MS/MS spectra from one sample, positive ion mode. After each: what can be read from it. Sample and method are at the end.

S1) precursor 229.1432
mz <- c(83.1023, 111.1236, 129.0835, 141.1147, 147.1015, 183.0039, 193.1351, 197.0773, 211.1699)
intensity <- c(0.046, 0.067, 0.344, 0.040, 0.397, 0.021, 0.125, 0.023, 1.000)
Best ion formula, uncertain: C12H21O4+. A better scan would help confirm this. Some main peaks are unassigned, so the spectrum may be mixed. Observed at 1.1 min.

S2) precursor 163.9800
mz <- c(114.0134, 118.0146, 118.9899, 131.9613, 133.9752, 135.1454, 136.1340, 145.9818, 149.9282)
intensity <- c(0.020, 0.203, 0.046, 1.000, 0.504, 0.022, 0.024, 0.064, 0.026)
Likely inorganic or metal-containing ion. A better scan would help confirm this. (p = 0.78). Observed at 1.1 min.

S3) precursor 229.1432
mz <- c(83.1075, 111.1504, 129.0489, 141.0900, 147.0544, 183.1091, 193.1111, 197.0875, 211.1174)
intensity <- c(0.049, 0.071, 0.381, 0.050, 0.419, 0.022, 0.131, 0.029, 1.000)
Composition C12H21O4+; not identified further. A better scan would help confirm this. Some main peaks are unassigned, so the spectrum may be mixed. Observed at 1.2 min.

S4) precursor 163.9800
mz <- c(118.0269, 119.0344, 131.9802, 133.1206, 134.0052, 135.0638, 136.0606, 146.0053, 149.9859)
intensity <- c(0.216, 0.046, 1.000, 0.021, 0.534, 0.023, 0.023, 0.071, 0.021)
Likely inorganic or metal-containing ion. A better scan would help confirm this. (p = 0.78). Observed at 1.2 min.

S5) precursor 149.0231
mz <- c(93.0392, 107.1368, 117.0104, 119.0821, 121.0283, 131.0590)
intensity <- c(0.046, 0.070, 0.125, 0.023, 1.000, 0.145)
Best ion formula, uncertain: C8H5O3+. (p = 0.70). Observed at 1.1 min.
Peak assignments: m/z 121.0283 C7H5O2+ (loss of CO)

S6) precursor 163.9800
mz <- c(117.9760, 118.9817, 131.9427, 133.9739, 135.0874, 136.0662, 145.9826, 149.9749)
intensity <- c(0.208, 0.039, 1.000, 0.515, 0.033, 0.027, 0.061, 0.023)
Likely inorganic or metal-containing ion. A better scan would help confirm this. (p = 0.78). Observed at 1.2 min.

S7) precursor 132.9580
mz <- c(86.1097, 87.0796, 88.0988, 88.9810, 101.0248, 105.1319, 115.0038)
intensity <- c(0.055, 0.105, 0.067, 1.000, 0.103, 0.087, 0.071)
Likely inorganic or metal-containing ion. A better scan would help confirm this. (p = 0.78). Observed at 1.2 min.

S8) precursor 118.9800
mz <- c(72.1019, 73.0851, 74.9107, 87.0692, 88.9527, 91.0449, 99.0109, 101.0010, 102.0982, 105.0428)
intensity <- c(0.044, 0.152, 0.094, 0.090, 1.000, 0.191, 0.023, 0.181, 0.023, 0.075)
Likely inorganic or metal-containing ion. A better scan would help confirm this. (p = 0.78). Observed at 1.1 min.

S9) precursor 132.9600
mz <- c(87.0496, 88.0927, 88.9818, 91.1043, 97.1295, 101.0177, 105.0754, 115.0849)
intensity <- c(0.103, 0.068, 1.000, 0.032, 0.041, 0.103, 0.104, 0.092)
Likely inorganic or metal-containing ion. (p = 0.80). Observed at 1.1 min.

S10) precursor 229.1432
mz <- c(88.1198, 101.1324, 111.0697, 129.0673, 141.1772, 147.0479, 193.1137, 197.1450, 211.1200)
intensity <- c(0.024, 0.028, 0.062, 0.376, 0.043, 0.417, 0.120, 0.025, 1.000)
Best ion formula, uncertain: C12H21O4+. A better scan would help confirm this. Some main peaks are unassigned, so the spectrum may be mixed. Observed at 1.1 min.

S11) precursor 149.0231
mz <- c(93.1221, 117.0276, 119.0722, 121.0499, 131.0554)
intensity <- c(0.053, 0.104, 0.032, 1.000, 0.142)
Best ion formula, uncertain: C8H5O3+. A better scan would help confirm this. Some main peaks are unassigned, so the spectrum may be mixed. Observed at 1.1 min.

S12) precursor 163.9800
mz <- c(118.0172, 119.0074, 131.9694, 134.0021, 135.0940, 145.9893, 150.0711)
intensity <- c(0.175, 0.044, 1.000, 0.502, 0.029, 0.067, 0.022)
Likely inorganic or metal-containing ion. A better scan would help confirm this. (p = 0.78). Observed at 1.1 min.

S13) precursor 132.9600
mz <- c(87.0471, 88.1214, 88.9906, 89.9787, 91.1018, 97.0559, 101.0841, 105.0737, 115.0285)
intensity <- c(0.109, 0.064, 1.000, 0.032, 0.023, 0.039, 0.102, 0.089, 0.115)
Likely inorganic or metal-containing ion. A better scan would help confirm this. (p = 0.78). Observed at 1.1 min.

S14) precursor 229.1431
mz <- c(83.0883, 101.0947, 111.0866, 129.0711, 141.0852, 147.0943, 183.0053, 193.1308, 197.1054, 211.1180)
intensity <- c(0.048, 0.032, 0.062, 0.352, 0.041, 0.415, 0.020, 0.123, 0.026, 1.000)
Composition C12H21O4+; not identified further. A better scan would help confirm this. Some main peaks are unassigned, so the spectrum may be mixed. Observed at 1.1 min.

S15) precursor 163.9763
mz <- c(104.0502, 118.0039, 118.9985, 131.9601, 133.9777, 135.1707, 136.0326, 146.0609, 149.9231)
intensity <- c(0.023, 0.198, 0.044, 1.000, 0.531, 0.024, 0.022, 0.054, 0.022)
Likely inorganic or metal-containing ion. A better scan would help confirm this. (p = 0.74). Observed at 1.1 min.

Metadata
Acquired on: LTQ Orbitrap Velos (Thermo Scientific)
Run type: pooled QC
Dataset: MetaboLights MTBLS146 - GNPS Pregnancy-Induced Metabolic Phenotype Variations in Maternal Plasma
Keywords: Homo sapiens
Accession: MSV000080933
